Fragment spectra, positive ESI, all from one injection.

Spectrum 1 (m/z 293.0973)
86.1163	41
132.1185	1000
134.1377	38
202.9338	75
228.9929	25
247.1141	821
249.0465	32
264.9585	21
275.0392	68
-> Likely metal adduct ion. A better scan would help confirm this. Confidence 0.81. RT = 218 s

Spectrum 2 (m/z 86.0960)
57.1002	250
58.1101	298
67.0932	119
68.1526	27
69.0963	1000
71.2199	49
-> Tentative composition C5H12N+. A better scan would help confirm this. Some main peaks are unassigned, so the spectrum may be mixed. RT = 283 s

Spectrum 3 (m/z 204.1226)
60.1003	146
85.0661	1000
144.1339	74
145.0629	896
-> Tentative composition C9H18NO4+. A better scan would help confirm this. Some main peaks are unassigned, so the spectrum may be mixed. RT = 182 s

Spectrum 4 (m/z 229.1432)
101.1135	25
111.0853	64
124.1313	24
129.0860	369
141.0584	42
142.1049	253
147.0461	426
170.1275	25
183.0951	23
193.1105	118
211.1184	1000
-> Tentative composition C12H21O4+. A better scan would help confirm this. Some main peaks are unassigned, so the spectrum may be mixed. RT = 197 s

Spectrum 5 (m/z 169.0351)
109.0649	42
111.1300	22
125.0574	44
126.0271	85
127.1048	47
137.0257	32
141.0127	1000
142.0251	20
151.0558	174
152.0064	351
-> Tentative composition C5H5N4O3+. A better scan would help confirm this. Some main peaks are unassigned, so the spectrum may be mixed. RT = 182 s

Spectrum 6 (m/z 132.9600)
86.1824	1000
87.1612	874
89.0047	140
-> Likely inorganic or metal-containing ion. A better scan would help confirm this. Confidence 0.78. RT = 276 s

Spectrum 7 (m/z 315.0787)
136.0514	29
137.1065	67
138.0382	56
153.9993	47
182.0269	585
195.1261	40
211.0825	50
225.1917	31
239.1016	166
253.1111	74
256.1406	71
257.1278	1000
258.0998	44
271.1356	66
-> Tentative composition C10H16N2NaO8+. A better scan would help confirm this. Some main peaks are unassigned, so the spectrum may be mixed. RT = 155 s

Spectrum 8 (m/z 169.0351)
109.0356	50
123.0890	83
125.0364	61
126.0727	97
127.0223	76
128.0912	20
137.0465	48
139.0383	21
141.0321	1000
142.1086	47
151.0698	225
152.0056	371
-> Tentative composition C5H5N4O3+. A better scan would help confirm this. Some main peaks are unassigned, so the spectrum may be mixed. RT = 229 s

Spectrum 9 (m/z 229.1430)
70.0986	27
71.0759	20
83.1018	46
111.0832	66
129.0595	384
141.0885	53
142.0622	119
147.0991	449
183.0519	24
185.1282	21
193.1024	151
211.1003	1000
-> Tentative composition C12H21O4+. A better scan would help confirm this. Some main peaks are unassigned, so the spectrum may be mixed. RT = 271 s

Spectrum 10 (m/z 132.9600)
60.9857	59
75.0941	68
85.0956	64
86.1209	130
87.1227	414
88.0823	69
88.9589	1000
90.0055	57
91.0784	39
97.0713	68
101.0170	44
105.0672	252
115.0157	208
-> Likely inorganic or metal-containing ion. A better scan would help confirm this. Confidence 0.78. RT = 197 s

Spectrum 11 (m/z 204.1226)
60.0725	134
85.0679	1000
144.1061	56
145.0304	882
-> Tentative composition C9H18NO4+. A better scan would help confirm this. Some main peaks are unassigned, so the spectrum may be mixed. RT = 177 s

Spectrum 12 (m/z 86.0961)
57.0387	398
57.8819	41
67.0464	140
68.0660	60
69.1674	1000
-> Tentative composition C5H12N+. A better scan would help confirm this. Some main peaks are unassigned, so the spectrum may be mixed. RT = 286 s

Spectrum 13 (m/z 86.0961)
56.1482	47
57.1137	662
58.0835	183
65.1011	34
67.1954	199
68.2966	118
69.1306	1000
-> Tentative composition C5H12N+. A better scan would help confirm this. Some main peaks are unassigned, so the spectrum may be mixed. RT = 287 s

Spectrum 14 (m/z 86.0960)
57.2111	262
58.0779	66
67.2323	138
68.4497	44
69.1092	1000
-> Tentative composition C5H12N+. A better scan would help confirm this. Some main peaks are unassigned, so the spectrum may be mixed. RT = 280 s

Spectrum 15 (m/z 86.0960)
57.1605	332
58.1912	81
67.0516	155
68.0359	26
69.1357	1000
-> Tentative composition C5H12N+. A better scan would help confirm this. Some main peaks are unassigned, so the spectrum may be mixed. RT = 284 s

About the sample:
Instrument: LTQ Orbitrap Velos (Thermo Scientific)
This injection: run type: pooled QC
Title: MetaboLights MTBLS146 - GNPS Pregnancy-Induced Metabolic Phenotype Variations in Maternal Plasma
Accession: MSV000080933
